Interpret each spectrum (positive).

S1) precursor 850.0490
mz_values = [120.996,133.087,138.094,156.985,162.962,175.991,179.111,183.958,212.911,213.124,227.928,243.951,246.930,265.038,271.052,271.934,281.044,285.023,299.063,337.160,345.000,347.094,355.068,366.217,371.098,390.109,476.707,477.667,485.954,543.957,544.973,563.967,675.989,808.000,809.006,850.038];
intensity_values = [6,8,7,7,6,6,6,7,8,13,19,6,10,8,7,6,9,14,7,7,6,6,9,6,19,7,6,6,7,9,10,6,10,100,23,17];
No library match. No confident formula. Mass differences fit C3H6 to 808.000. Fragments with one fitting formula: 133.087 C6H13O3+. tR 7.2 min.

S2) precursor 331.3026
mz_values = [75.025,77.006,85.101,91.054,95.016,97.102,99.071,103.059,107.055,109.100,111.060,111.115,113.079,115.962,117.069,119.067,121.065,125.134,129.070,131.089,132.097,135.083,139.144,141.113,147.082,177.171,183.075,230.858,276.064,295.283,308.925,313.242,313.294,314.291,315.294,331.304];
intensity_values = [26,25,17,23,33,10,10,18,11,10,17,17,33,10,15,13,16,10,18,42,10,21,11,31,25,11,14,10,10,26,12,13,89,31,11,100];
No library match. No confident formula. Fragments with one fitting formula: 129.070 C10H9+, 121.065 C8H9O+, 117.069 C9H9+, 97.102 C7H13+, 91.054 C7H7+, 85.101 C6H13+. Often a marker: 91.054 (benzyl or tropylium); isomers are possible. tR 7.4 min.

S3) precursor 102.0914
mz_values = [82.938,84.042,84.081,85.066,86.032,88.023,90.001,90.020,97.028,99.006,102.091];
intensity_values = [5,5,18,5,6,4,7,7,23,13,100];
Ion formula probably C5H12NO+. This scan alone may not settle the call. tR 6.9 min.

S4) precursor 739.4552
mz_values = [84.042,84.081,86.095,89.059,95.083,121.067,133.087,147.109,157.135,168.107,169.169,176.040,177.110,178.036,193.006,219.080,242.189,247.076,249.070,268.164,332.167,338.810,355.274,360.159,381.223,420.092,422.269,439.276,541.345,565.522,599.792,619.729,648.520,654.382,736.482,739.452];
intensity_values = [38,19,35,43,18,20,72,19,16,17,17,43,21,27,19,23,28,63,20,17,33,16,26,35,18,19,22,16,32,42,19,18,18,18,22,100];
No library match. No confident formula. Fragments with one fitting formula: 133.087 C6H13O3+, 89.059 C4H9O2+, 84.081 C5H10N+. Often a marker: 133.087 (polyethylene glycol unit), 89.059 (polyethylene glycol unit), 84.081 (lysine or pipecolate immonium); isomers are possible. tR 7.0 min.

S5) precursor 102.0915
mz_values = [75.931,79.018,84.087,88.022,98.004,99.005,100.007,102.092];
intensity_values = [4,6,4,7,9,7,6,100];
Ion formula probably C5H12NO+. tR 7.7 min.

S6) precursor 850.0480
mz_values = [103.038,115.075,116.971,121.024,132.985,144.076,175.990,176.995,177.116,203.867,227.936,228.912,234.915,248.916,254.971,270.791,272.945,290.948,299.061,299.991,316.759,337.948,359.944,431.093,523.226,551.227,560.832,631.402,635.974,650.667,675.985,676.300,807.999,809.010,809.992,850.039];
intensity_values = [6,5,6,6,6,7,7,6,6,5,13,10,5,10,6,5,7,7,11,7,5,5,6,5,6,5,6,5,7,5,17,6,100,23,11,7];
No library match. No confident formula. Mass differences fit C3H6 to 807.999. Fragments with one fitting formula: 144.076 C5H10N3O2+, 103.038 C4H7O3+. tR 6.6 min.

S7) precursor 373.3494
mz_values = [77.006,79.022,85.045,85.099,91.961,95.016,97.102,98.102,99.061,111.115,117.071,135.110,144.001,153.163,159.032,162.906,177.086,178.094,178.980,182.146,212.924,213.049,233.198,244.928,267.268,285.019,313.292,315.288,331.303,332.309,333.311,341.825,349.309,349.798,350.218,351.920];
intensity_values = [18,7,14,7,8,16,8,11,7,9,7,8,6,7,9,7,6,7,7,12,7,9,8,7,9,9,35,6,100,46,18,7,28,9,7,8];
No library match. No confident formula. Mass differences fit C3H6 to 331.303. Fragments with one fitting formula: 153.163 C11H21+, 117.071 C9H9+, 97.102 C7H13+. tR 7.4 min.

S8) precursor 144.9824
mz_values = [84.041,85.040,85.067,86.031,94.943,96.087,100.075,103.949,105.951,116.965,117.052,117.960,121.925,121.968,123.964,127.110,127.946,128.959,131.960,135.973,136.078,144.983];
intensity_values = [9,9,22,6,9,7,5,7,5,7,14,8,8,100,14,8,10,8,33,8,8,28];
Reads as inorganic or metal-containing ion. Estimated probability 0.65. tR 7.4 min.

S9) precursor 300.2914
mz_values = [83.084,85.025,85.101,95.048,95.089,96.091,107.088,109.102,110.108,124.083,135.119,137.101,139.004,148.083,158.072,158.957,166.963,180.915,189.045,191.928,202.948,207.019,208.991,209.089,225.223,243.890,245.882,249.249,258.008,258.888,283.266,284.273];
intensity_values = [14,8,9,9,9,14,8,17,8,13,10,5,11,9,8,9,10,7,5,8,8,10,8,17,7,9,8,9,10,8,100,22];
Ion formula probably C18H38NO2+. tR 6.4 min.

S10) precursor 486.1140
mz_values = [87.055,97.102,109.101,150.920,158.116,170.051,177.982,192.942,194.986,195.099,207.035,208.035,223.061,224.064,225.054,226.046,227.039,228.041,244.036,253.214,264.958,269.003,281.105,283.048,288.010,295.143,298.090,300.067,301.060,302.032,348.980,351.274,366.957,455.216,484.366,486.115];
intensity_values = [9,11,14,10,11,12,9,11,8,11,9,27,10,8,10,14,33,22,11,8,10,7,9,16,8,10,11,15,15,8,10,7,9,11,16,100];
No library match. No confident formula. Fragments with one fitting formula: 109.101 C8H13+, 97.102 C7H13+, 87.055 C3H7N2O+. tR 6.6 min.

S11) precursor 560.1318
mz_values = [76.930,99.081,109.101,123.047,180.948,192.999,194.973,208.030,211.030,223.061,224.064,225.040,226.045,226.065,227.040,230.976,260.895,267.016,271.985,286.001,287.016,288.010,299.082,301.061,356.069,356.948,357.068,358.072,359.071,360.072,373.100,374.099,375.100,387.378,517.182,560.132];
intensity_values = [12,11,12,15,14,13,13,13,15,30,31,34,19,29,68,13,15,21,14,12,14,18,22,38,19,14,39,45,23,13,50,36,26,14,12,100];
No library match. No confident formula. Fragments with one fitting formula: 109.101 C8H13+, 99.081 C6H11O+. tR 7.4 min.

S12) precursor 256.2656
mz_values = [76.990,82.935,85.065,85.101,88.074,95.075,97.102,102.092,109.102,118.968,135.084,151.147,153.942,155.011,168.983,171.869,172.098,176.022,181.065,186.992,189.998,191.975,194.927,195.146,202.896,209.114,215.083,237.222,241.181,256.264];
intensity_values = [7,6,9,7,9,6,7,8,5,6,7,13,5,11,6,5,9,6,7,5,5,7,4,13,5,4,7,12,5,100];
Ion formula probably C16H34NO+. This scan alone may not settle the call. tR 6.7 min.

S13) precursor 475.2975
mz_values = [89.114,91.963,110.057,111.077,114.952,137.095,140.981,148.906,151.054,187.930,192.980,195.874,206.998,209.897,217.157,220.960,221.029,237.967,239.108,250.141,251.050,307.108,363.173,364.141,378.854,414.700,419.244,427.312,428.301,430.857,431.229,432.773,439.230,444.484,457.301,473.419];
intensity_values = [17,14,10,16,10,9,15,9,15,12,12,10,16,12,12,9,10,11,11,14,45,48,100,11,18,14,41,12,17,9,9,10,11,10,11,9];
Ion formula probably C28H44O4P+. tR 7.4 min.

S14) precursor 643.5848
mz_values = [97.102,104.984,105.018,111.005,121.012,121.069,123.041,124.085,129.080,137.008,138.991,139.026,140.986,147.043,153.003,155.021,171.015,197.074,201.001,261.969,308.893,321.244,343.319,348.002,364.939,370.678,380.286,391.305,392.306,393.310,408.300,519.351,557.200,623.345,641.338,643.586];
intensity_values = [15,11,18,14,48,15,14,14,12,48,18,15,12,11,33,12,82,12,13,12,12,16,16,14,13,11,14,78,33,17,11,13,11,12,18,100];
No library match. No confident formula. Fragments with one fitting formula: 105.018 C3H5O4+, 97.102 C7H13+. tR 7.4 min.

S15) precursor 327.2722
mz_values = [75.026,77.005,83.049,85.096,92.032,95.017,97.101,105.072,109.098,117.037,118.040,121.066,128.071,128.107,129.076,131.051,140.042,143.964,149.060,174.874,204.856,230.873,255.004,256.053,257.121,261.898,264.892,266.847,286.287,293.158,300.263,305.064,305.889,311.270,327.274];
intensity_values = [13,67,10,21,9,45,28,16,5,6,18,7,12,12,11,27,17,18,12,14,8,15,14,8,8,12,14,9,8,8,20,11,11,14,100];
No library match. No confident formula. Fragments with one fitting formula: 118.040 C6H4N3+, 97.101 C7H13+. tR 6.8 min.

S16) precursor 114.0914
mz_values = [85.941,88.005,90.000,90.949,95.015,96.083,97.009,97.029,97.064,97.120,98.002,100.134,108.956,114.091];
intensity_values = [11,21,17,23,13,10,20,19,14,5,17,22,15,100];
Ion formula probably C6H12NO+. tR 6.5 min.

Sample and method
Mass spectrometer: maXis
Study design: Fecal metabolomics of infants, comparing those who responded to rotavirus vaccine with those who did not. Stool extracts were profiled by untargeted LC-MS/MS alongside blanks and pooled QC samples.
Run type: blank
Data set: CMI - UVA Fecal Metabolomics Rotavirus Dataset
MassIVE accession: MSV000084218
